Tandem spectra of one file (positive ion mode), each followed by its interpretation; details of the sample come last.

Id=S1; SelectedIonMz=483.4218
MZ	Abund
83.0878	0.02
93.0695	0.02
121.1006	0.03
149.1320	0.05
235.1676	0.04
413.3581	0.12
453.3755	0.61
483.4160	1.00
Tentative formulas, best first: C33H55O2+ (score 0.40, explains 72%). tR 379 s.

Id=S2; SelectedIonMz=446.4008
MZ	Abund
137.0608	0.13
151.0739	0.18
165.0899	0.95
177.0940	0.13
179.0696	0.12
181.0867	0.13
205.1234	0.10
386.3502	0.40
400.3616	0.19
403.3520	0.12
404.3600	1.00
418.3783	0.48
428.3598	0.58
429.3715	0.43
Precursor loses C2H6O to 400.3616. tR 380 s.

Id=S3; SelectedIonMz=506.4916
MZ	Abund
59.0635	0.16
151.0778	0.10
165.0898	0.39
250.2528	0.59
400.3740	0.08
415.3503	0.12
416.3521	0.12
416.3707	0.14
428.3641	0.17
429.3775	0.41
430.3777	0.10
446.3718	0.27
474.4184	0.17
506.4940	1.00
Best ion formula, uncertain: C33H64NO2+. tR 383 s.

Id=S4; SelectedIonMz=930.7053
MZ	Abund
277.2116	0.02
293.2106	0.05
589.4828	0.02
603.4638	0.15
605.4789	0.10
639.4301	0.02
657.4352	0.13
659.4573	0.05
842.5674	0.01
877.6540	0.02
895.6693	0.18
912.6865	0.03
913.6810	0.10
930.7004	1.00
Precursor loses NH3 to 913.6810, H2O + NH3 to 895.6693. tR 385 s.

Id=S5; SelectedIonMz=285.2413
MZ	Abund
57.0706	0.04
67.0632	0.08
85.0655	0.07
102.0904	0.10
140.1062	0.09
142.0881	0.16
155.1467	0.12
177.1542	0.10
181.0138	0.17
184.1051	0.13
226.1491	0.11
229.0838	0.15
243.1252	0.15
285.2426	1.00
Best ion formula, uncertain: C17H33O3+. May be an in-source fragment. tR 398 s.

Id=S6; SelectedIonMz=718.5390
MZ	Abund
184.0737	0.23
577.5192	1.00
Best ion formula, uncertain: C39H77NO8P+. Class: Glycerophospholipids. tR 400 s.
Assigned peaks: m/z 184.0737 C5H15NO4P+; m/z 577.5192 C37H69O4+

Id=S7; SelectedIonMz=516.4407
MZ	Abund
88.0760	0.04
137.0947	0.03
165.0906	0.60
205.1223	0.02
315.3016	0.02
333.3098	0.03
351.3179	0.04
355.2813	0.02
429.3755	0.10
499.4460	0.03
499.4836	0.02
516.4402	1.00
Best ion formula, uncertain: C33H58NO3+. Class: Prenol lipids. tR 401 s.
Assigned peaks: m/z 88.0760 C4H10NO+; m/z 165.0906 C10H13O2+; m/z 429.3755 C29H49O2+ (loss of C4H9NO); m/z 516.4402 C33H58NO3+ precursor

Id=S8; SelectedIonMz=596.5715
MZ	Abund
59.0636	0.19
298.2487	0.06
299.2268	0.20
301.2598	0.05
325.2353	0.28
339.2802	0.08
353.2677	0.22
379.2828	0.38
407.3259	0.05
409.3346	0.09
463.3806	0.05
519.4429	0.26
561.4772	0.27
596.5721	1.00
Unknown. tR 404 s.

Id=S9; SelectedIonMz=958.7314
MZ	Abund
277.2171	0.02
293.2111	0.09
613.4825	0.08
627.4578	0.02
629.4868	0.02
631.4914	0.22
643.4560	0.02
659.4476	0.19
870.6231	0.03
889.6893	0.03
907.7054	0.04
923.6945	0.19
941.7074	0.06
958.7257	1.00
Precursor loses NH3 to 941.7074, H2O + NH3 to 923.6945. tR 405 s.

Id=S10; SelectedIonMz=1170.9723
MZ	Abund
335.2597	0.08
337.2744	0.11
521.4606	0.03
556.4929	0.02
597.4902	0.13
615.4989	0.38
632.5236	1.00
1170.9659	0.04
Best ion formula, uncertain: C72H132NO10+. This ion alone may not settle the call. Much of the strong signal is not assigned to this ion. tR 405 s.

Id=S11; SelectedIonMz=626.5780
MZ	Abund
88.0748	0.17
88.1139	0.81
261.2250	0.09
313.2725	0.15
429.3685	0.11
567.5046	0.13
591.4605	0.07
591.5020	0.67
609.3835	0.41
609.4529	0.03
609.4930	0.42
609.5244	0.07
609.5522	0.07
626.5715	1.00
Precursor loses C3H9N to 567.5046. By mass alone: 88.0748 C4H10NO+. tR 406 s.

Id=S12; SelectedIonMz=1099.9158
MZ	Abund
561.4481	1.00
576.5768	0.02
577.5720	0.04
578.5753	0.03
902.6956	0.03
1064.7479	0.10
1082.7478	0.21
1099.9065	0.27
Best ion formula, uncertain: C66H124NaO10+. This ion alone may not settle the call. Much of the strong signal is not assigned to this ion. tR 408 s.

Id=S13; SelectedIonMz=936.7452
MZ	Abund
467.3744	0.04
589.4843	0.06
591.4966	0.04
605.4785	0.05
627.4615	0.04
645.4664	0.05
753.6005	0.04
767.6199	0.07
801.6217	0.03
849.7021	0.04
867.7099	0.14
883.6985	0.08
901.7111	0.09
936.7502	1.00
Precursor loses H2O + NH3 to 901.7111. tR 417 s.

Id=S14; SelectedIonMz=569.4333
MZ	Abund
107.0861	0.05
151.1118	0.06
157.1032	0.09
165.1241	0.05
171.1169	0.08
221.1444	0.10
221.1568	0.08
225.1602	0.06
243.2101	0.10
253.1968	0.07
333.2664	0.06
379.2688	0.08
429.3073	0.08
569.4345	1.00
By mass alone: 107.0861 C8H11+. tR 424 s.

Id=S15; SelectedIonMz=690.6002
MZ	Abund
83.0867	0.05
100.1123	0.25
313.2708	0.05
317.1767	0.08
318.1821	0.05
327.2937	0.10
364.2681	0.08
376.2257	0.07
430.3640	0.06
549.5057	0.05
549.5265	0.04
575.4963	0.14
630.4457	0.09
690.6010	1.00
By mass alone: 100.1123 C6H14N+, 83.0867 C6H11+. tR 424 s.

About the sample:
Species: Homo sapiens
Material: white adipose tissue
Time: 7 days
Dose: 1 uM
Method: positive ion mode
Title: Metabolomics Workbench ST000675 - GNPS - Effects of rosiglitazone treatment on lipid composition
